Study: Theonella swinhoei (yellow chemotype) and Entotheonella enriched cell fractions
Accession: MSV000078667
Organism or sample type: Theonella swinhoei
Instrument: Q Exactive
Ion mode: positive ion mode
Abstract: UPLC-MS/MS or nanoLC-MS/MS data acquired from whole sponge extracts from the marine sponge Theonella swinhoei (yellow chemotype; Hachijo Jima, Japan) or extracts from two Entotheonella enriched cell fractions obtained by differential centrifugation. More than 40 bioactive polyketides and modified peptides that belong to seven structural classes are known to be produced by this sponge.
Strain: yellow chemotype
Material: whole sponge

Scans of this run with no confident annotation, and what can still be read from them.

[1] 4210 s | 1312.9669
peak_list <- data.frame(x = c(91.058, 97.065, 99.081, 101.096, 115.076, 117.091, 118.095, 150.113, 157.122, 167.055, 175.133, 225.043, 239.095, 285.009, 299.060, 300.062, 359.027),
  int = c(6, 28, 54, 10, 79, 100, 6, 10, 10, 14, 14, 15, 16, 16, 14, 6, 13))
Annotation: Fragments with one fitting formula: 150.113 C6H16NO3+, 117.091 C6H13O2+, 115.076 C6H11O2+, 101.096 C6H13O+, 99.081 C6H11O+, 97.065 C6H9O+. No confident formula. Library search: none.

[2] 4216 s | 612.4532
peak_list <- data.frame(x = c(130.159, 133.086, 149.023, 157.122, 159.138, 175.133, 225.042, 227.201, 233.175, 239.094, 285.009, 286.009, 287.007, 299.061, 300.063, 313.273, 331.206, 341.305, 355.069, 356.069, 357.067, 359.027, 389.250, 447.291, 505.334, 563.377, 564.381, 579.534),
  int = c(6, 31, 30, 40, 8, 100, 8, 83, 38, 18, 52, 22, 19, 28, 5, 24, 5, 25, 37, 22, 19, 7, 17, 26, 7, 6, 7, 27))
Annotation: Fragments with one fitting formula: 130.159 C8H20N+. No confident formula. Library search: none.

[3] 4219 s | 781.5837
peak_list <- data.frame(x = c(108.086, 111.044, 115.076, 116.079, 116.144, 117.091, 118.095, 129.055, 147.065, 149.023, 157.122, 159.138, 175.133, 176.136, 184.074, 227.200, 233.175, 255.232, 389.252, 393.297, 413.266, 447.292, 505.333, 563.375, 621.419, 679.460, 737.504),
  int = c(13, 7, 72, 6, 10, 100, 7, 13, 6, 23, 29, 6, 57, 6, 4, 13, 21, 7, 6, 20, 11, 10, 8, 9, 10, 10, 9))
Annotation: Fragments with one fitting formula: 117.091 C6H13O2+, 116.144 C7H18N+, 115.076 C6H11O2+, 111.044 C6H7O2+. No confident formula. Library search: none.

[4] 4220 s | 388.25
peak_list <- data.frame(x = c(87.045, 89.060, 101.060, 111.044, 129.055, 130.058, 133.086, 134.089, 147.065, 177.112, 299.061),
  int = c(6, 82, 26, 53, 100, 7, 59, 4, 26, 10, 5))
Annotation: Fragments with one fitting formula: 129.055 C6H9O3+, 111.044 C6H7O2+, 101.060 C5H9O2+, 89.060 C4H9O2+, 87.045 C4H7O2+. No confident formula. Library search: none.

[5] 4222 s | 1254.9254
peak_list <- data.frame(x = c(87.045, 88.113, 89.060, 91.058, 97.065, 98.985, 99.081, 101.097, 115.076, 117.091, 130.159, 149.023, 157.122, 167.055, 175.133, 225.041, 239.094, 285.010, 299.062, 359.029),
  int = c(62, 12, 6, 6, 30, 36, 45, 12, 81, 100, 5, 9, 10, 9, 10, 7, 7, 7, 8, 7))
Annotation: Fragments with one fitting formula: 117.091 C6H13O2+, 115.076 C6H11O2+, 101.097 C6H13O+, 99.081 C6H11O+, 97.065 C6H9O+, 89.060 C4H9O2+, 88.113 C5H14N+, 87.045 C4H7O2+. No confident formula. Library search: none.

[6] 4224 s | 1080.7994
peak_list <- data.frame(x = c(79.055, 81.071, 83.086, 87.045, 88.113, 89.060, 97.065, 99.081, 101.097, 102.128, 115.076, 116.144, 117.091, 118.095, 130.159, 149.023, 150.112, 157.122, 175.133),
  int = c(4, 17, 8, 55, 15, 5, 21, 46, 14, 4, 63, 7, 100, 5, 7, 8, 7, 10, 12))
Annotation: Fragments with one fitting formula: 117.091 C6H13O2+, 116.144 C7H18N+, 115.076 C6H11O2+, 101.097 C6H13O+, 99.081 C6H11O+, 97.065 C6H9O+, 88.113 C5H14N+, 87.045 C4H7O2+, 83.086 C6H11+, 81.071 C6H9+. No confident formula. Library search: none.

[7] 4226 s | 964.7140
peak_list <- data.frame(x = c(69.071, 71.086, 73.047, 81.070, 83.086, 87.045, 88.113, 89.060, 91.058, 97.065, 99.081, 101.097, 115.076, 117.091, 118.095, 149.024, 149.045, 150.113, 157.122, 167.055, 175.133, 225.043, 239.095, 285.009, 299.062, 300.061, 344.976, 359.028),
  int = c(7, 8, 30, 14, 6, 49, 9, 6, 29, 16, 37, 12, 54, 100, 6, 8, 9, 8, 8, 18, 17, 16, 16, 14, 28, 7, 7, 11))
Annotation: Fragments with one fitting formula: 117.091 C6H13O2+, 115.076 C6H11O2+, 101.097 C6H13O+, 99.081 C6H11O+, 97.065 C6H9O+, 89.060 C4H9O2+, 88.113 C5H14N+, 87.045 C4H7O2+, 83.086 C6H11+, 81.070 C6H9+, 71.086 C5H11+, 69.071 C5H9+. No confident formula. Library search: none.

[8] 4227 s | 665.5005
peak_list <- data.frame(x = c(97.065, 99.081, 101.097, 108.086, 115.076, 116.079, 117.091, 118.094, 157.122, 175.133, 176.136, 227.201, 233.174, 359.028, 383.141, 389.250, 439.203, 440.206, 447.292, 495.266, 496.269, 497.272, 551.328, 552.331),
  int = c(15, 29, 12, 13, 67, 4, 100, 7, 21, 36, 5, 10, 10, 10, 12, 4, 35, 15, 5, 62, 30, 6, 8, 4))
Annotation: Fragments with one fitting formula: 117.091 C6H13O2+, 115.076 C6H11O2+, 101.097 C6H13O+, 99.081 C6H11O+, 97.065 C6H9O+. No confident formula. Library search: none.

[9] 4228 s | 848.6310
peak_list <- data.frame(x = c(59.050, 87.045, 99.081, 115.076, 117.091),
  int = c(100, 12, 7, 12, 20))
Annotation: Fragments with one fitting formula: 117.091 C6H13O2+, 115.076 C6H11O2+, 99.081 C6H11O+, 87.045 C4H7O2+, 59.050 C3H7O+. No confident formula. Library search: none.

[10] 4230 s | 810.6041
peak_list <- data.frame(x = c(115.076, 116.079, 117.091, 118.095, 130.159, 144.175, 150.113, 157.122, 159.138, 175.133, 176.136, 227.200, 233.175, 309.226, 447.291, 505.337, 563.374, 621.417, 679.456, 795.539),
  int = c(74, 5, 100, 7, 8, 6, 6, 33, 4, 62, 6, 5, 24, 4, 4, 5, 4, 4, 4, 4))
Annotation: Fragments with one fitting formula: 130.159 C8H20N+, 117.091 C6H13O2+, 115.076 C6H11O2+. No confident formula. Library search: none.

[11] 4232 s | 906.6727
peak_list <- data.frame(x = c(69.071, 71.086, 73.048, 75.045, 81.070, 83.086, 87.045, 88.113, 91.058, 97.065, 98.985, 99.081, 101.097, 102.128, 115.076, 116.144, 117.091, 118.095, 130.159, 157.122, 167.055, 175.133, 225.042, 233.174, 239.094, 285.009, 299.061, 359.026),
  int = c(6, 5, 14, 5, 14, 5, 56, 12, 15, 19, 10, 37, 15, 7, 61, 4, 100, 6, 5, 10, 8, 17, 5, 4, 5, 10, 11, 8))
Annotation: Fragments with one fitting formula: 117.091 C6H13O2+, 115.076 C6H11O2+, 102.128 C6H16N+, 101.097 C6H13O+, 99.081 C6H11O+, 97.065 C6H9O+, 88.113 C5H14N+, 87.045 C4H7O2+, 83.086 C6H11+, 81.070 C6H9+, 75.045 C3H7O2+, 71.086 C5H11+, 69.071 C5H9+. No confident formula. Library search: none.

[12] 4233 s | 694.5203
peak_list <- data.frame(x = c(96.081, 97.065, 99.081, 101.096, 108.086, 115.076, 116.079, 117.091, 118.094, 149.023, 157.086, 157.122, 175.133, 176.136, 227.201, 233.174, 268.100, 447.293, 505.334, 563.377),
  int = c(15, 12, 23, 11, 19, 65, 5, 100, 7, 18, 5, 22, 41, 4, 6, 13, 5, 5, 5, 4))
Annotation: Fragments with one fitting formula: 117.091 C6H13O2+, 115.076 C6H11O2+, 101.096 C6H13O+, 99.081 C6H11O+, 97.065 C6H9O+, 96.081 C6H10N+. No confident formula. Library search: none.

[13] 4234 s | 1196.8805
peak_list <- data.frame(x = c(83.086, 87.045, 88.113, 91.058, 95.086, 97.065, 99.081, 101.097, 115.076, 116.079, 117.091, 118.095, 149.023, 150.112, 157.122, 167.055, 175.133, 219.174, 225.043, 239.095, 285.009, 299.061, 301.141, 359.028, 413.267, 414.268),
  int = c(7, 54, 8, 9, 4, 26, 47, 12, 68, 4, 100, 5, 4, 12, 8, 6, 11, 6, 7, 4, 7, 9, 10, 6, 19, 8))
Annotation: Fragments with one fitting formula: 117.091 C6H13O2+, 115.076 C6H11O2+, 101.097 C6H13O+, 99.081 C6H11O+, 97.065 C6H9O+, 88.113 C5H14N+, 87.045 C4H7O2+, 83.086 C6H11+. No confident formula. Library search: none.

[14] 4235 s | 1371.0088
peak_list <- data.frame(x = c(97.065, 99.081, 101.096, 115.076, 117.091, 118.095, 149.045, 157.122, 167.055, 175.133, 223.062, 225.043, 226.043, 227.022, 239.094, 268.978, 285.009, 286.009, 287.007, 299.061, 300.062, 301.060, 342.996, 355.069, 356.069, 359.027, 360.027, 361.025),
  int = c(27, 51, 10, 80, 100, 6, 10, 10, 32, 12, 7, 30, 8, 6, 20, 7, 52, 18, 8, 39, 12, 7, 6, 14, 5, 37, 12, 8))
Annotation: Fragments with one fitting formula: 117.091 C6H13O2+, 115.076 C6H11O2+, 101.096 C6H13O+, 99.081 C6H11O+, 97.065 C6H9O+. No confident formula. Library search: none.

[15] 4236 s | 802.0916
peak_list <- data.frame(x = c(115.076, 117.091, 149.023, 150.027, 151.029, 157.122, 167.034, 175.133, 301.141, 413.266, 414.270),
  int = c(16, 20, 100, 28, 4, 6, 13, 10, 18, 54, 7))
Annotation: Fragments with one fitting formula: 117.091 C6H13O2+, 115.076 C6H11O2+. No confident formula. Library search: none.

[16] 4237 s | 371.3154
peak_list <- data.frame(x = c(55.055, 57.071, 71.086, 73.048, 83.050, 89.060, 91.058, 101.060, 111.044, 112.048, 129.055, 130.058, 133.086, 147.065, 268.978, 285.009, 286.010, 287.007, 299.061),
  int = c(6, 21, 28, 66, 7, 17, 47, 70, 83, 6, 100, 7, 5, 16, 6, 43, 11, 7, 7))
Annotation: Fragments with one fitting formula: 129.055 C6H9O3+, 111.044 C6H7O2+, 101.060 C5H9O2+, 89.060 C4H9O2+, 83.050 C5H7O+, 71.086 C5H11+. No confident formula. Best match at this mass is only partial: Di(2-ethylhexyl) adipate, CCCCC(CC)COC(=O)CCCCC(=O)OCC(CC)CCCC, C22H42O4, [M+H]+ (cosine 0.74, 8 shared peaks).

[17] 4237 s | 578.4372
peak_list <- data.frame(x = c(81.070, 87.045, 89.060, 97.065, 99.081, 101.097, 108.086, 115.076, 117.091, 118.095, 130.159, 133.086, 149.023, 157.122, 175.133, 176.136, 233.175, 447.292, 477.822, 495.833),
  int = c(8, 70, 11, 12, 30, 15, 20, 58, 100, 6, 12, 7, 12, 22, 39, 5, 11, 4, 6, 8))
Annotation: Fragments with one fitting formula: 117.091 C6H13O2+, 115.076 C6H11O2+, 101.097 C6H13O+, 99.081 C6H11O+, 97.065 C6H9O+, 89.060 C4H9O2+, 87.045 C4H7O2+, 81.070 C6H9+. No confident formula. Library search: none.

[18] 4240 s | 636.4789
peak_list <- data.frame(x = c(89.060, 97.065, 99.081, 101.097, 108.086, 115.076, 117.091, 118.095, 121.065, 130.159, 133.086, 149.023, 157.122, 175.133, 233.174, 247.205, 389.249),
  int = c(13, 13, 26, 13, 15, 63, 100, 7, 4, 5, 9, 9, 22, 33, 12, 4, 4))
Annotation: Fragments with one fitting formula: 117.091 C6H13O2+, 115.076 C6H11O2+, 101.097 C6H13O+, 99.081 C6H11O+, 97.065 C6H9O+, 89.060 C4H9O2+. No confident formula. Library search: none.

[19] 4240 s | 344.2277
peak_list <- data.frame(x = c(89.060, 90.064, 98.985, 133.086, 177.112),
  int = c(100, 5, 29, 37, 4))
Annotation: Fragments with one fitting formula: 89.060 C4H9O2+. No confident formula. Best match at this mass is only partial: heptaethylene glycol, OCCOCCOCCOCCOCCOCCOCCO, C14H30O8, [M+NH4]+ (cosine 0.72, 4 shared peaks).
